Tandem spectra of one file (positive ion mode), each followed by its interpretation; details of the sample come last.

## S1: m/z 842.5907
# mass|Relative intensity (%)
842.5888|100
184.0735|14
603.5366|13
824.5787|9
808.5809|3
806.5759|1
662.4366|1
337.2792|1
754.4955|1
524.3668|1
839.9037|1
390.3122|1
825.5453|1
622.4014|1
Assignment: A weak lead: PC 38:4;O2, C46H84NO10P, [M+H]+. Retention time: 315 s.
Peak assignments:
842.5888 precursor
824.5787 C46H83NO9P+ (H2O lost)
662.4366 C34H65NO9P+
603.5366 C39H71O4+
390.3122 C21H45NO3P+
184.0735 C5H15NO4P+

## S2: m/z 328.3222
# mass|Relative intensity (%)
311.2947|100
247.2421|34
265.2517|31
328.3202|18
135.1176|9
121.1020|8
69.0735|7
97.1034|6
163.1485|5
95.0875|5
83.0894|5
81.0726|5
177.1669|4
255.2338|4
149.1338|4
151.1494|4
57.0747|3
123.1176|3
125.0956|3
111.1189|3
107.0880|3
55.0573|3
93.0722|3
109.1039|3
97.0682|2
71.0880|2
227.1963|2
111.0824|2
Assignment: Probably FA 18:1 ethyl ester, C20H38O2, as [M+NH4]+. Retention time: 316 s.
Peak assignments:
328.3202 precursor
311.2947 C20H39O2+ (NH3 lost)
265.2517 C18H33O+ (C2H9NO lost)
247.2421 C18H31+ (C2H11NO2 lost)
163.1485 C12H19+
135.1176 C10H15+
121.1020 C9H13+

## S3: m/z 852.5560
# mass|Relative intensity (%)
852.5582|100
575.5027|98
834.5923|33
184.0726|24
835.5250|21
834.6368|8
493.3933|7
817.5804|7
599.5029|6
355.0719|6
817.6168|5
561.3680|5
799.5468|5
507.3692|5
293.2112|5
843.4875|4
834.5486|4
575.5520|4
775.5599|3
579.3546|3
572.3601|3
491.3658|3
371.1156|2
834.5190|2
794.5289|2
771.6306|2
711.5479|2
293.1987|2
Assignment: Composition C43H83NO13P+; not identified further. Class: Glycerophospholipids. This scan alone may not settle the call. Retention time: 317 s.
Peak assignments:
852.5582 precursor
834.5486 C43H81NO12P+ (H2O lost)
575.5520 C35H76O3P+
575.5027 C37H67O4+
507.3692 C30H51O6+
355.0719 C19H16O5P+
293.2112 C18H29O3+
184.0726 C5H15NO4P+

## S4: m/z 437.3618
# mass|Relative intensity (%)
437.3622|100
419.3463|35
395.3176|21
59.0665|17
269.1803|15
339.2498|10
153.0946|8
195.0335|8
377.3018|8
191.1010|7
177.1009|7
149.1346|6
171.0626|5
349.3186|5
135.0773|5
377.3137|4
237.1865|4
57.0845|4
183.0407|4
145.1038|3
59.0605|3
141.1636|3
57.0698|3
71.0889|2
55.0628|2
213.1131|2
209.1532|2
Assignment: Losses from the precursor: C3H6 to 395.3176. Fragments with one fitting formula: 141.1636 C10H21+, 59.0605 C2H7N2+, 57.0698 C4H9+. No confident formula. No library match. Retention time: 319 s.

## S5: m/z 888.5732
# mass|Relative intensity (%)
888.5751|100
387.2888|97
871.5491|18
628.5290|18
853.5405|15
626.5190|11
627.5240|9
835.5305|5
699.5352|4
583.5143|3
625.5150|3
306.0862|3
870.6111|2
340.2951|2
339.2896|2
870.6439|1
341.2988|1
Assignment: C50H83NO10P+; most likely C50H79O10P as [M+NH4]+. No structure assigned. Retention time: 320 s.
Peak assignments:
888.5751 precursor
871.5491 C50H80O10P+ (NH3 lost)
853.5405 C50H78O9P+ (H2O + NH3 lost)
835.5305 C50H76O8P+ (2 H2O + NH3 lost)
628.5290 C40H70NO4+
387.2888 C25H39O3+

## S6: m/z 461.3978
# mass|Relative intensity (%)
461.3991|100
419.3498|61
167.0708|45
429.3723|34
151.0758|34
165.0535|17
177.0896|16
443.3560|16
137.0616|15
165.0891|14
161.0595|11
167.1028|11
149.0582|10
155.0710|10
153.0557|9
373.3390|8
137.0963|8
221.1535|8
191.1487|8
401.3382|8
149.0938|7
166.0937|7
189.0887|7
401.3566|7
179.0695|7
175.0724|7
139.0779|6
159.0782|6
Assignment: Tentative composition C30H53O3+. Retention time: 324 s.
Peak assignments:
461.3991 precursor
429.3723 C29H49O2+ (CH4O lost)
419.3498 C27H47O3+ (C3H6 lost)
221.1535 C14H21O2+
179.0695 C10H11O3+
167.0708 C9H11O3+
161.0595 C10H9O2+
155.0710 C8H11O3+
153.0557 C8H9O3+
151.0758 C9H11O2+
137.0963 C9H13O+

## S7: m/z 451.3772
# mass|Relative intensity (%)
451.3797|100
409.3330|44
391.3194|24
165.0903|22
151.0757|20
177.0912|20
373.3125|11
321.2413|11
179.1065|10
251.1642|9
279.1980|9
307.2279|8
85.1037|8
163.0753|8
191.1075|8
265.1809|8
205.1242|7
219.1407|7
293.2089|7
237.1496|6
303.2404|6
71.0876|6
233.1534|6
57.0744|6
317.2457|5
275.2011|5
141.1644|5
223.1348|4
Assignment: Losses from the precursor: C3H6 to 409.3330. Tentative formulas, best first: C28H51O4+, score 0.76. Top candidate: [M+H]+ of C28H50O4. Under C28H51O4+: assigned ions: 409.3330 C25H45O4+, 391.3194 C25H43O3+, 373.3125 C25H41O2+, 321.2413 C20H33O3+, 307.2279 C19H31O3+, 265.1809 C16H25O3+, 251.1642 C15H23O3+, 237.1496 C14H21O3+, 233.1534 C15H21O2+, 191.1075 C12H15O2+, 179.1065 C11H15O2+, 177.0912 C11H13O2+, 165.0903 C10H13O2+, 163.0753 C10H11O2+, 151.0757 C9H11O2+, 141.1644 C10H21+. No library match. Retention time: 331 s.

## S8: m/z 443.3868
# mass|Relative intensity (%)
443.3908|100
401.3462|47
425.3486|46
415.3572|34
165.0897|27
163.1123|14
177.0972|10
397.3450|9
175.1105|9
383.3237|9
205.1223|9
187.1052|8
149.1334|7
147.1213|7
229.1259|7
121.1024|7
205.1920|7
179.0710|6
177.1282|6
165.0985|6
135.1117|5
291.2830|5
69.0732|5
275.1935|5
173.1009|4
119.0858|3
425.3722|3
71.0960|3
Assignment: Tentative composition C30H51O2+. Retention time: 339 s.

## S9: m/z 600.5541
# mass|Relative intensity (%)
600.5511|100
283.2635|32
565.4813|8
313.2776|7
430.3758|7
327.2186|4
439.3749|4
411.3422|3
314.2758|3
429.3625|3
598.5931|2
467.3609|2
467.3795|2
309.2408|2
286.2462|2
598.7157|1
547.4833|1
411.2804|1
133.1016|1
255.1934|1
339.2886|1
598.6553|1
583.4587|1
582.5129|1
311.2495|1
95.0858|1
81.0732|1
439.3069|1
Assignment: Tentative formulas, best first: C36H74NO5+, score 0.30. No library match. Retention time: 339 s.

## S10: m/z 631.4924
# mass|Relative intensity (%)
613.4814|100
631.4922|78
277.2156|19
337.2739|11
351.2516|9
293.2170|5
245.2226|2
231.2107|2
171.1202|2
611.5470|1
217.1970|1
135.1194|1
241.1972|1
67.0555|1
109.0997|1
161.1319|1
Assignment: Tentative composition C39H67O6+. Retention time: 339 s.
Peak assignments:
631.4922 precursor
613.4814 C39H65O5+ (H2O lost)
351.2516 C21H35O4+
337.2739 C21H37O3+
277.2156 C18H29O2+

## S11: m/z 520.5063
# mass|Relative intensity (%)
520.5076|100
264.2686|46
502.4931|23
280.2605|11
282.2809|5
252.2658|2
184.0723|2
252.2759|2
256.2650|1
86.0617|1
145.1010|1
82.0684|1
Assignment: Composition C34H66NO2+; not identified further. Class: Sphingolipids. This scan alone may not settle the call. Retention time: 351 s.
Peak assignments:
520.5076 precursor
282.2809 C18H36NO+
264.2686 C18H34N+

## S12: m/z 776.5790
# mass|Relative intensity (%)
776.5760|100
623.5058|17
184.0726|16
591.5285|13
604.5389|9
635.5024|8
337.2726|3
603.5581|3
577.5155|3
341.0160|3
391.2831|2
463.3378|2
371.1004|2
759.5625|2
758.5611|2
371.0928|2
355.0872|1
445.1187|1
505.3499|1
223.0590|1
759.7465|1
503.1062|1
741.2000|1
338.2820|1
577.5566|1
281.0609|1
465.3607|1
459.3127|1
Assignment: Reads as siloxane background ion. This scan alone may not settle the call. Retention time: 360 s.

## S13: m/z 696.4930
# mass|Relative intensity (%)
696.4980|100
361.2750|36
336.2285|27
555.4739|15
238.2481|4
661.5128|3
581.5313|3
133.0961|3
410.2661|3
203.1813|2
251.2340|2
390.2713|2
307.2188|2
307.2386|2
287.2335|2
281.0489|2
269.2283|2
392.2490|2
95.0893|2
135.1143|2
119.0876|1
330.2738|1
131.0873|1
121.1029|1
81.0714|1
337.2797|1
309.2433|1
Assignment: A weak lead: PE O-34:5, C39H70NO7P, [M+H]+. Retention time: 361 s.
Peak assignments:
696.4980 precursor
410.2661 C19H41NO6P+
361.2750 C23H37O3+
336.2285 C16H35NO4P+
307.2386 C16H36O3P+
269.2283 C20H29+

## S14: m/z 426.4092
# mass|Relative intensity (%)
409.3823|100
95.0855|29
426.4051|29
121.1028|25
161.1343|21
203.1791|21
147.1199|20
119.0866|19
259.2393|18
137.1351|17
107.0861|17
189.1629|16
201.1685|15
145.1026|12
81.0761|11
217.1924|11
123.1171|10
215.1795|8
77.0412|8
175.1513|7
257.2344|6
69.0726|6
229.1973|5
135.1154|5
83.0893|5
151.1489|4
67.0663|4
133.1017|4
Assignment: Losses from the precursor: NH3 to 409.3823. Tentative formulas, best first: C30H52N+, score 0.82. Under C30H52N+: fragment formulas: 409.3823 C30H49+, 215.1795 C16H23+, 203.1791 C15H23+, 189.1629 C14H21+, 151.1489 C11H19+, 133.1017 C10H13+, 123.1171 C9H15+, 119.0866 C9H11+, 107.0861 C8H11+, 95.0855 C7H11+. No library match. Retention time: 364 s.

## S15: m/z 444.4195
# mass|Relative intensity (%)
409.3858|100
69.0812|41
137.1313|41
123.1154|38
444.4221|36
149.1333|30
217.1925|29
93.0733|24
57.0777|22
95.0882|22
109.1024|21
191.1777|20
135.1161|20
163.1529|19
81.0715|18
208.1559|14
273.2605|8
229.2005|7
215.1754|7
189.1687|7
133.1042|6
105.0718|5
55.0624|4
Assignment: Tentative composition C30H54NO+. This scan alone may not settle the call. Retention time: 366 s.

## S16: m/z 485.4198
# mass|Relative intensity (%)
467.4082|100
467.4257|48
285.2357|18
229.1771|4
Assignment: Tentative composition C29H57O5+. Retention time: 367 s.
Peak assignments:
467.4082 C29H55O4+ (H2O lost)

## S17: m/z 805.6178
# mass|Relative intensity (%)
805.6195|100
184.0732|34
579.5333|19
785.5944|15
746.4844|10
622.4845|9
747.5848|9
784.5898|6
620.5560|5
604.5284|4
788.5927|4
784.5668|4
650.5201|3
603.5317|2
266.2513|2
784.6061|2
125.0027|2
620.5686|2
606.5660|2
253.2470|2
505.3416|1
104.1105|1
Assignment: C47H86N2O6P+; most likely C47H85N2O6P as [M+H]+. No structure assigned. Retention time: 378 s.
Peak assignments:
805.6195 precursor
788.5927 C47H83NO6P+ (NH3 lost)
747.5848 C44H80N2O5P+ (C3H6O lost)
622.4845 C36H67N2O4P+•
184.0732 C5H15NO4P+

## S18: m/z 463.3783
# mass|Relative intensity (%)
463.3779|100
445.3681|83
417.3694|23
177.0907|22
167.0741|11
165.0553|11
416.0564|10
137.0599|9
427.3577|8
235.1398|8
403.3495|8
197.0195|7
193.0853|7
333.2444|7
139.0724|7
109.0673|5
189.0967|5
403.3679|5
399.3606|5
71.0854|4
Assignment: C29H51O4+; most likely C29H50O4 as [M+H]+. No structure assigned. Retention time: 379 s.
Candidates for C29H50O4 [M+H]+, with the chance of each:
CC1=C(C)C(=O)C2(CCC(C)(O)CCCC(C)CCCC(C)CCCC(C)C)OC2(C)C1=O, p=12%
Alpha-Tocospiro A, CC(=O)C1(O)C(C)=C(C)C(=O)C12CCC(C)(CCCC(C)CCCC(C)CCCC(C)C)O2, p=11%
CC1=C(CCC(C)(O)CCCC(C)CCCC(C)CCCC(C)C)C(=O)C2(C)OC2(C)C1=O, p=11%
CC(=O)C12OC(C)(CCCC(C)CCCC(C)CCCC(C)C)CCC1(O)C(=O)C(C)=C2C, p=5%
CC1=C2CCC(C)(CCCC(C)CCCC(C)CCCC(C)C)OC23OC3(C)C(C)(O)C1=O, p=3%
something else, p=58%
Peak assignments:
463.3779 precursor
445.3681 C29H49O3+ (H2O lost)
427.3577 C29H47O2+ (2 H2O lost)
399.3606 C28H47O+ (CH2O2 + H2O lost)
333.2444 C21H33O3+
193.0853 C11H13O3+
177.0907 C11H13O2+
165.0553 C9H9O3+
137.0599 C8H9O2+
71.0854 C5H11+

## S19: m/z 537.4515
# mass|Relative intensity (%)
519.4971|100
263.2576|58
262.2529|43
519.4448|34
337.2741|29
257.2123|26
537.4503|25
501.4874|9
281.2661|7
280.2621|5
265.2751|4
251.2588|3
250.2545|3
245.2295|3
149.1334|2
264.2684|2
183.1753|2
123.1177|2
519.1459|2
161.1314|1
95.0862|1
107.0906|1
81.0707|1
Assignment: Composition C33H61O5+; not identified further. Some main peaks are unassigned, so the spectrum may be mixed. Retention time: 381 s.

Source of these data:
Sample origin: Rattus norvegicus
Material: mammary gland fat pad
Method: QTOF positive mode
Dataset: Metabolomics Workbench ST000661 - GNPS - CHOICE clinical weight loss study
